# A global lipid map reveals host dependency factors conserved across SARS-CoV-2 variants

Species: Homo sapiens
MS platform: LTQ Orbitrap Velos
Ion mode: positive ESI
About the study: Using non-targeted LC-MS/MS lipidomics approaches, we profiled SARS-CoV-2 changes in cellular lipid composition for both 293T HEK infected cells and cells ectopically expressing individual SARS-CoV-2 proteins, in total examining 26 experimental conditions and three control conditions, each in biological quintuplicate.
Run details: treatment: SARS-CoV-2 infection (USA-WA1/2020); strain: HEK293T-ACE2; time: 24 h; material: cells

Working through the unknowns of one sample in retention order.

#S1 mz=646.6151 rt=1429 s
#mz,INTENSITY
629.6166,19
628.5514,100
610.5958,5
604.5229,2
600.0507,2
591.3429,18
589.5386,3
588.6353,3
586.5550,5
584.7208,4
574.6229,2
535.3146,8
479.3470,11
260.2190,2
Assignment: Ion formula C42H80NO3+; adduct and structure open. This scan alone may not settle the call. Some main peaks are unassigned, so the spectrum may be mixed.

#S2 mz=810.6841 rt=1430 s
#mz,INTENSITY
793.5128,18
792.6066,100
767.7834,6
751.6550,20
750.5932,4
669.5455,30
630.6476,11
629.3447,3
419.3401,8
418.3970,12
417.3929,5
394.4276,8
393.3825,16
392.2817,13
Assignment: Tentative composition C48H92NO8+. Some main peaks are unassigned, so the spectrum may be mixed.

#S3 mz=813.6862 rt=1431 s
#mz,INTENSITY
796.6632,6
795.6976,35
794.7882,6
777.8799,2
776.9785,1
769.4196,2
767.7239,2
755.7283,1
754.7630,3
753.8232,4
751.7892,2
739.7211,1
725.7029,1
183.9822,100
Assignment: Ion formula C47H94N2O6P+; adduct and structure open. This scan alone may not settle the call. Some main peaks are unassigned, so the spectrum may be mixed.

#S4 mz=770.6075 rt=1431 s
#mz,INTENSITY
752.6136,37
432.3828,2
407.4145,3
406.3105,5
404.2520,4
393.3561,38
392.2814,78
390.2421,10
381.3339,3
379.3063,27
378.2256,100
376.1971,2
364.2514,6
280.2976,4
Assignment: Ion formula C44H85NO7P+; adduct and structure open. This scan alone may not settle the call.

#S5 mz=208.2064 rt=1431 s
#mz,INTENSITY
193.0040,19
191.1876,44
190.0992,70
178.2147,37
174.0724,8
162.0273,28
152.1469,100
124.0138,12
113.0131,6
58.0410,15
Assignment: Tentative composition C14H26N+. This scan alone may not settle the call. Some main peaks are unassigned, so the spectrum may be mixed.

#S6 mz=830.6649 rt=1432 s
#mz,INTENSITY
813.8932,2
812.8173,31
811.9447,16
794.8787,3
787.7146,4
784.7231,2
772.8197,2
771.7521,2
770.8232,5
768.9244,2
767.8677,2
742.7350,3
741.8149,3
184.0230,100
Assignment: Tentative composition C47H93NO8P+. This scan alone may not settle the call.

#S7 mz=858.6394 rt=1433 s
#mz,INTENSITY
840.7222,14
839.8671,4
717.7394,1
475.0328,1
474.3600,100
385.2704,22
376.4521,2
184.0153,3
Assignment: Tentatively the lipid PE 46:6 (C51H90NO8P, [M+H-H2O]+). (p = 0.58).
Peak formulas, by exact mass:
  m/z 474.3600 C29H48NO4+

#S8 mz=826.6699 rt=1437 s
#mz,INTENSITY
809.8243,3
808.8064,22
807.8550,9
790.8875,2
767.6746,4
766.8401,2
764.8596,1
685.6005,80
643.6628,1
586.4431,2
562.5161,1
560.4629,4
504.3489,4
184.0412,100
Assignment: Tentative composition C48H93NO7P+. This scan alone may not settle the call.

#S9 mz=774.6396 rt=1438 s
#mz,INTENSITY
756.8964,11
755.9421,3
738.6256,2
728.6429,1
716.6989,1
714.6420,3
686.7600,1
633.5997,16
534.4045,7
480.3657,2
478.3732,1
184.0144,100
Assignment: Probably PE O-39:1, C44H88NO7P, as [M+H]+. This scan alone may not settle the call. (p = 0.71)

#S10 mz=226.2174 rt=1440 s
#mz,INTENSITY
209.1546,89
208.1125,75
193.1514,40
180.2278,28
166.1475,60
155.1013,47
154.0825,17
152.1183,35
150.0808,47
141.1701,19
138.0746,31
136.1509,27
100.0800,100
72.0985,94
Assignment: Tentative composition C14H28NO+. This ion alone may not settle the call. Some main peaks are unassigned, so the spectrum may be mixed.

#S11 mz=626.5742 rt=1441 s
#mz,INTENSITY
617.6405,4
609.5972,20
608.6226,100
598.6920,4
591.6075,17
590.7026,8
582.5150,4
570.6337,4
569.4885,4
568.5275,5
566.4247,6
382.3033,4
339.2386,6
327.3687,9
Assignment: Tentative composition C38H76NO5+. This scan alone may not settle the call. Some main peaks are unassigned, so the spectrum may be mixed.

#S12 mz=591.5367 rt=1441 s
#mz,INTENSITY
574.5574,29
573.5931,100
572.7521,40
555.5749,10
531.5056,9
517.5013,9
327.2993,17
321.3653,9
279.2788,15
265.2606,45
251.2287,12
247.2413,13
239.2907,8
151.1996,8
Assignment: Tentative composition C38H71O4+. Some main peaks are unassigned, so the spectrum may be mixed.

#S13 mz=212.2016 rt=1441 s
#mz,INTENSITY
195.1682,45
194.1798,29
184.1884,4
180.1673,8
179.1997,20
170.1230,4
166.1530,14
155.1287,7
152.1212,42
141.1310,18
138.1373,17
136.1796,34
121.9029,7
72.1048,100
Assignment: Tentative composition C13H26NO+. Some main peaks are unassigned, so the spectrum may be mixed.

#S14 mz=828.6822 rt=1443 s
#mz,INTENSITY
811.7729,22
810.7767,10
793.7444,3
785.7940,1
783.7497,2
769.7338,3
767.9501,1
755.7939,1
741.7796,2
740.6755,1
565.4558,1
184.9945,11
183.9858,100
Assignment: Tentative composition C48H95NO7P+. This scan alone may not settle the call. Some main peaks are unassigned, so the spectrum may be mixed.

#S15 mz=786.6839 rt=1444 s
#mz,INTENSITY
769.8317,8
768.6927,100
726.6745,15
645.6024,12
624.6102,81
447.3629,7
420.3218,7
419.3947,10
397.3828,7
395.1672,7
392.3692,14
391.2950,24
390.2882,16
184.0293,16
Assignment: Ion formula C46H92NO8+; adduct and structure open. Class: Sphingolipids. This scan alone may not settle the call. (p = 0.97).
Peak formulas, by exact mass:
  m/z 645.6024 C39H81O6+ loss of C7H11NO2
  m/z 624.6102 C43H78NO+ loss of C3H14O7
  m/z 397.3828 C29H49+
  m/z 390.2882 C20H40NO6+

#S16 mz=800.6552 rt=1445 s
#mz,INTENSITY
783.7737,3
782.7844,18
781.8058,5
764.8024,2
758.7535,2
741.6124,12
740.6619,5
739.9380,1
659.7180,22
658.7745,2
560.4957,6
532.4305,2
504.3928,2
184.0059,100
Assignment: Tentative composition C46H91NO7P+. This scan alone may not settle the call.

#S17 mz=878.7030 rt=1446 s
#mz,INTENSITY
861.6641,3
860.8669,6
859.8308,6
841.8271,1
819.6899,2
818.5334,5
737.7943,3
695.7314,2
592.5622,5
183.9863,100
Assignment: Tentative composition C52H97NO7P+. This scan alone may not settle the call.

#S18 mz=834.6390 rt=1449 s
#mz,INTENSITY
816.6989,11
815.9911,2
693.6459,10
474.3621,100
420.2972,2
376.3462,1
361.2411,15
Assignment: Ion formula C49H89NO7P+; adduct and structure open. Class: Glycerophospholipids. This scan alone may not settle the call. (p = 0.91).
Peak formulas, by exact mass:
  m/z 361.2411 C25H31NO+•

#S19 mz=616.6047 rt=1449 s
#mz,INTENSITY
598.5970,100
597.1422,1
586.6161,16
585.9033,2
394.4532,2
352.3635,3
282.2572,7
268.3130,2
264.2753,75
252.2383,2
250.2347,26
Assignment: Ion formula C41H78NO2+; adduct and structure open. This scan alone may not settle the call. Some main peaks are unassigned, so the spectrum may be mixed.

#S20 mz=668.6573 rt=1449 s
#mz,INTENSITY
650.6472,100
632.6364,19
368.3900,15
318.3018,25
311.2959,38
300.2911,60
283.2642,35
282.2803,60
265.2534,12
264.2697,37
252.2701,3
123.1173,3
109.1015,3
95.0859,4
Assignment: Probably Cer 42:0;O3, C42H85NO4, as [M+H]+. (p = 0.75).
Peak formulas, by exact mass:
  m/z 650.6472 C42H84NO3+ loss of H2O
  m/z 632.6364 C42H82NO2+ loss of 2 H2O
  m/z 368.3900 C24H50NO+
  m/z 318.3018 C18H40NO3+
  m/z 311.2959 C20H39O2+
  m/z 300.2911 C18H38NO2+
  m/z 283.2642 C18H35O2+
  m/z 282.2803 C18H36NO+
  m/z 265.2534 C18H33O+
  m/z 264.2697 C18H34N+

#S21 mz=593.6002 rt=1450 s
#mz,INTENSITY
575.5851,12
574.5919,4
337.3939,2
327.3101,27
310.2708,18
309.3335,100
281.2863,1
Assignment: Ion formula C38H77N2O2+; adduct and structure open. This scan alone may not settle the call. Some main peaks are unassigned, so the spectrum may be mixed.

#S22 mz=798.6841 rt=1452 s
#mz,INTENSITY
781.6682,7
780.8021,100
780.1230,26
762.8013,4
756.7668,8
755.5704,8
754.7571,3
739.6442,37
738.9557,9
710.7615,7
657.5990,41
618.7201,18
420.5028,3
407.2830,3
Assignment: Tentative composition C47H92NO8+. This scan alone may not settle the call.

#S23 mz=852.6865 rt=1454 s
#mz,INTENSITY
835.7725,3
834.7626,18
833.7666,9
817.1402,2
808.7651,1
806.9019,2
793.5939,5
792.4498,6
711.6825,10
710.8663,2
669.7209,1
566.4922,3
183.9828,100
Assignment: Tentative composition C50H95NO7P+. This scan alone may not settle the call. Some main peaks are unassigned, so the spectrum may be mixed.

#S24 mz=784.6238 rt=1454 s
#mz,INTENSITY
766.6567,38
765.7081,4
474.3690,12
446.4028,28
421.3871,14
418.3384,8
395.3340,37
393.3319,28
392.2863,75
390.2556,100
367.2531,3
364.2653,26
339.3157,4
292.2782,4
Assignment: Tentative composition C45H87NO7P+. Class: Glycerophospholipids. (p = 0.76).
Peak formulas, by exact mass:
  m/z 446.4028 C29H52NO2+
  m/z 395.3340 C28H43O+
  m/z 364.2653 C25H34NO+

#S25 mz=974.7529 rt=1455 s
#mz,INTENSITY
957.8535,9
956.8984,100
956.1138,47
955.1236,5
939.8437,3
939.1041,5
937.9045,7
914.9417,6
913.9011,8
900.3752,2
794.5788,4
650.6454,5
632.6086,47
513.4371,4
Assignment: Tentative composition C54H104NO13+. This scan alone may not settle the call. Some main peaks are unassigned, so the spectrum may be mixed.

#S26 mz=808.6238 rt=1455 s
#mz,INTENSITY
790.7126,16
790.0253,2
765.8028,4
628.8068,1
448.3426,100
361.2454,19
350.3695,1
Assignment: Ion formula C47H87NO7P+; adduct and structure open. Class: Glycerophospholipids. This scan alone may not settle the call. (p = 0.97).
Peak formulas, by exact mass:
  m/z 448.3426 C27H46NO4+

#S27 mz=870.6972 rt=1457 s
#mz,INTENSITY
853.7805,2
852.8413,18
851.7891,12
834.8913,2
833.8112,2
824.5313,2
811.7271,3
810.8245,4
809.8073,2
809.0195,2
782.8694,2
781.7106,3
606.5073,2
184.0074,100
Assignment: Ion formula C50H97NO8P+; adduct and structure open. Class: Glycerophospholipids. This scan alone may not settle the call. (p = 0.93)

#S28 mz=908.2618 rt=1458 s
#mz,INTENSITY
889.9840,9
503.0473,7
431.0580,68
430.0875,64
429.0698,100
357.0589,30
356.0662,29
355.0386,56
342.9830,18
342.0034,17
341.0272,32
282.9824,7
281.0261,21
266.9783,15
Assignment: Reads as siloxane background ion. This scan alone may not settle the call. (p = 0.93)

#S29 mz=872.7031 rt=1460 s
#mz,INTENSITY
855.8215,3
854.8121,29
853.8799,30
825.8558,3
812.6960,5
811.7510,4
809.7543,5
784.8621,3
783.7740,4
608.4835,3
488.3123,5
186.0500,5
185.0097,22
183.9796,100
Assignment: Probably PC 42:2, C50H96NO8P, as [M+H]+. What was isolated is the M+2 isotope of that ion. (p = 0.71)
